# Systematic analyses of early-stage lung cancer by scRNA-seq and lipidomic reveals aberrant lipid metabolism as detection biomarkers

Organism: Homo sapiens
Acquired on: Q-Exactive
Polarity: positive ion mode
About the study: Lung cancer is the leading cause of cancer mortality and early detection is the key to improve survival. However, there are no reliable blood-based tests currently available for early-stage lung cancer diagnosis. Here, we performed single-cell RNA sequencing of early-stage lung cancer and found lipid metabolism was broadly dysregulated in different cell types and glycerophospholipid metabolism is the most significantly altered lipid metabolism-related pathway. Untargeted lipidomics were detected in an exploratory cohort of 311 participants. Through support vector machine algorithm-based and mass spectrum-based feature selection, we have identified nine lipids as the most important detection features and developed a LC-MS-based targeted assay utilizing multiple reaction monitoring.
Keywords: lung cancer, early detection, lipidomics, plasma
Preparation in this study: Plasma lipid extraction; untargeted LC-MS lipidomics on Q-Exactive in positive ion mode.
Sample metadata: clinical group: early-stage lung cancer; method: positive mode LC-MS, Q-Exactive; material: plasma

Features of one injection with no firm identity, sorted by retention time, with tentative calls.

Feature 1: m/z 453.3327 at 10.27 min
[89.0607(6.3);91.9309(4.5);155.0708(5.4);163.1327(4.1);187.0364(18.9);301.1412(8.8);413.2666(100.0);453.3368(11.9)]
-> Tentative composition C28H46NaO3+. This ion alone may not settle the call. Much of the strong signal is not assigned to this ion.

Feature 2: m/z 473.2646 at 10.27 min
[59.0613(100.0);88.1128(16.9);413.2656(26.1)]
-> Fragments with one fitting formula: 88.1128 C5H14N+, 59.0613 C2H7N2+.

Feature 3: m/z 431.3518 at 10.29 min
[57.0708(18.7) "C4H9+";69.0706(4.1) "C5H9+";71.0863(15.7) "C5H11+";81.0705(7.4) "C6H9+";83.0860(8.9) "C6H11+";85.1018(11.1) "C6H13+";91.9303(11.3);95.0861(8.0) "C7H11+";119.0863(13.5) "C9H11+";137.0596(10.6) "C8H9O2+";151.0756(34.5) "C9H11O2+";165.0550(15.6) "C9H9O3+";165.0910(22.4) "C10H13O2+";166.0938(6.8);167.0706(100.0) "C9H11O3+";175.0745(7.3);177.0909(8.4) "C11H13O2+";179.0701(8.9) "C10H11O3+";189.0914(9.6) "C12H13O2+";193.0861(13.3) "C11H13O3+";207.1022(17.9) "C12H15O3+";221.1164(7.6) "C13H17O3+";431.3515(93.5) "C28H47O3+ precursor"]
-> Likely formula C28H46O3 ([M+H]+, ion C28H47O3+). Confidence 0.74.
Chance of each structure for C28H46O3 [M+H]+: CC(=CCC1=C(O)C(C)=C(C)C(=O)C1=O)CCCC(C)CCCC(C)CCCC(C)C: 25% | CC1=C(C)C2=C(CCC(C)(CCCC(C)CCCC(C)CCCC(C)C)O2)C(=O)C1=O: 19% | 2-hexadecyl-2,7,8-trimethyl-3,4-dihydrochromene-5,6-dione, CCCCCCCCCCCCCCCCC1(C)CCC2=C(O1)C(C)=C(C)C(=O)C2=O: 3% | something else: 53%

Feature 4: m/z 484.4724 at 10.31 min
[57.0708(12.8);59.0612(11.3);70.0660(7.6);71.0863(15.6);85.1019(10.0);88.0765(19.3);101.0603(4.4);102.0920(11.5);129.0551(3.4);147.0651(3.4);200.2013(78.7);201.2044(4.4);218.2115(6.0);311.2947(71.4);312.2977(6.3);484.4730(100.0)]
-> Formula candidates: C30H62NO3+, score 0.70. If right, neutral C30H61NO3, [M+H]+. Assuming C30H62NO3+: peaks explained: 311.2947 C20H39O2+, 218.2115 C12H28NO2+, 200.2013 C12H26NO+, 129.0551 C6H9O3+, 102.0920 C5H12NO+, 101.0603 C5H9O2+, 88.0765 C4H10NO+, 85.1019 C6H13+, 71.0863 C5H11+, 70.0660 C4H8N+, 57.0708 C4H9+.

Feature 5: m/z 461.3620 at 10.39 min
[57.0708(74.5) "C4H9+";59.0613(100.0);71.0863(76.2) "C5H11+";85.1019(91.4) "C6H13+";91.9283(13.9);91.9346(16.5);102.1280(32.0);149.0236(85.8) "C8H5O3+";163.1093(4.2);167.0341(5.2) "C8H7O4+";215.9416(4.6);255.2446(4.1);273.8530(4.0);429.0870(5.6)]
-> Ion formula C29H49O4+; adduct and structure open. This scan alone may not settle the call. Confidence 0.94.

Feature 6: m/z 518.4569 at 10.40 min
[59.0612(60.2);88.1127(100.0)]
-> Fragments with one fitting formula: 88.1127 C5H14N+, 59.0612 C2H7N2+.

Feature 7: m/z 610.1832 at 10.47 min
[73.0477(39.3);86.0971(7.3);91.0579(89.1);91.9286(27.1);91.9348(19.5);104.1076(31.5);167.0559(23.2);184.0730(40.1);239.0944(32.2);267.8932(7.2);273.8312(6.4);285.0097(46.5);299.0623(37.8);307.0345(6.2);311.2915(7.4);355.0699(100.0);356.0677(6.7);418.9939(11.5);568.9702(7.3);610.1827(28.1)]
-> Likely siloxane background ion. Confidence 0.95.

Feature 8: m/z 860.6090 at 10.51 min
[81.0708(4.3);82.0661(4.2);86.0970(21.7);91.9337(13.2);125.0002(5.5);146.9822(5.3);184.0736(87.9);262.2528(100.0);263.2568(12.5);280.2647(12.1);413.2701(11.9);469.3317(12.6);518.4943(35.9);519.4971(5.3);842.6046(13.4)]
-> Mass differences fit H2O to 842.6046. Fragments with one fitting formula: 86.0970 C5H12N+.
